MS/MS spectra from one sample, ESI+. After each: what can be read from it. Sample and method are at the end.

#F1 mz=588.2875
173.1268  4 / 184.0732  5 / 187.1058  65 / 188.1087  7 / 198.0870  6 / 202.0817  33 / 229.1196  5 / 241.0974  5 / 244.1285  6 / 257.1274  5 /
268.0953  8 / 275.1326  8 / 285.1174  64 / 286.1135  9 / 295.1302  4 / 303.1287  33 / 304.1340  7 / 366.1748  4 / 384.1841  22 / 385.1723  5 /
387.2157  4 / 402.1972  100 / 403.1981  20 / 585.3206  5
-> Best ion formula, uncertain: C24H42N7O10+. Likely class: Carboxylic acids and derivatives. Confidence 0.78. RT = 2.0 min

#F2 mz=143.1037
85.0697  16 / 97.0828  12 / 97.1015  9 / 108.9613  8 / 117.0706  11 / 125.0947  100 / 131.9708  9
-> Mass differences fit H2O to 125.0947. No confident formula. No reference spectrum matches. RT = 1.4 min

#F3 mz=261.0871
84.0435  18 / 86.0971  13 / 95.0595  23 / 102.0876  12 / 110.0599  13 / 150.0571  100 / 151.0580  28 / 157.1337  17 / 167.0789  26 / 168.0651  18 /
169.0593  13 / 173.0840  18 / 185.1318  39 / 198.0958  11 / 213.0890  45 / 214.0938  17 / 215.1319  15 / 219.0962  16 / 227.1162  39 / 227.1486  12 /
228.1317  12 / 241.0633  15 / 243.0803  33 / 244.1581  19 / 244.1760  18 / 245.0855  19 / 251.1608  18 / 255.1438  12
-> Mass differences fit H2O to 243.0803. Fragments with one fitting formula: 86.0971 C5H12N+. No confident formula. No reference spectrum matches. RT = 1.9 min

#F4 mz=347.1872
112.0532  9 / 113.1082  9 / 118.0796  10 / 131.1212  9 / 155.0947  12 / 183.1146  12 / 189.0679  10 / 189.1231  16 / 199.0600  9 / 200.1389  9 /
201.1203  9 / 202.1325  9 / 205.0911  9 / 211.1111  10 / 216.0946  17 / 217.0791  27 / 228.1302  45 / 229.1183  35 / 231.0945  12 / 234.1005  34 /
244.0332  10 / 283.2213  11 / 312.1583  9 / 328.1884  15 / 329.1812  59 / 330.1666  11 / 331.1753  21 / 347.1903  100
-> Mass differences fit H2O to 329.1812. Fragments with one fitting formula: 113.1082 C6H13N2+. No confident formula. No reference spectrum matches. RT = 1.1 min

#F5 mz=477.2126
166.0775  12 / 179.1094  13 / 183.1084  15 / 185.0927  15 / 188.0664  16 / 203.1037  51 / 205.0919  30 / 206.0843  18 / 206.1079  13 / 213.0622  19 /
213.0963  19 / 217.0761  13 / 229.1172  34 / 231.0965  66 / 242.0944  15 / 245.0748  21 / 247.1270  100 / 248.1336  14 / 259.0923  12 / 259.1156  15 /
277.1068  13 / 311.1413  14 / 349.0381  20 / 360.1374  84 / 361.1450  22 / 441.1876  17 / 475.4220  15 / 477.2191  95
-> No confident formula. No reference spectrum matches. RT = 1.7 min

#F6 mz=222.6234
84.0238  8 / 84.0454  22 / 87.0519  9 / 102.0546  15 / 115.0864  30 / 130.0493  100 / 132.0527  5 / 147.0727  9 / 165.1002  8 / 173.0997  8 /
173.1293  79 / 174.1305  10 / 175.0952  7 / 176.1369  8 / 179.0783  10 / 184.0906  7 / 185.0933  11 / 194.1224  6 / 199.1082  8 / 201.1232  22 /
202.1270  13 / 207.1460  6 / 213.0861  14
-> No confident formula. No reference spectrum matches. RT = 2.1 min

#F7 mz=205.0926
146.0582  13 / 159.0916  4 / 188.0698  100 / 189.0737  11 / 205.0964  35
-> Ranked ion formulas (unconfirmed): C9H12F3N2+ (score 0.45, explains 40%); C9H14N2NaO2+ (score 0.12, explains 70%). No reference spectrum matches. RT = 1.1 min

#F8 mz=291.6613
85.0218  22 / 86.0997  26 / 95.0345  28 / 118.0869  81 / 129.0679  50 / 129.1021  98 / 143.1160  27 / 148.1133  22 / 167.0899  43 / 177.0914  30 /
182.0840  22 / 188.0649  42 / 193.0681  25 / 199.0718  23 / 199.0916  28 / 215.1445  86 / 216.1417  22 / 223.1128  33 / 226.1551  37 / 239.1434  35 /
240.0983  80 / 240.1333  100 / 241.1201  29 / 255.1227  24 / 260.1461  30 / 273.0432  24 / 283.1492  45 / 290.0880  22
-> No confident formula. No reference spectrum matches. RT = 2.0 min

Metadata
Organism: Mus musculus
Mass spectrometer: maXis
Preparation in this study: Mouse samples and SA113 culture extracts (EtOAc/CHCl3 or MeOH) analysed by LC-MS on a maXis qTOF instrument.
Sample metadata: group: G1
Title: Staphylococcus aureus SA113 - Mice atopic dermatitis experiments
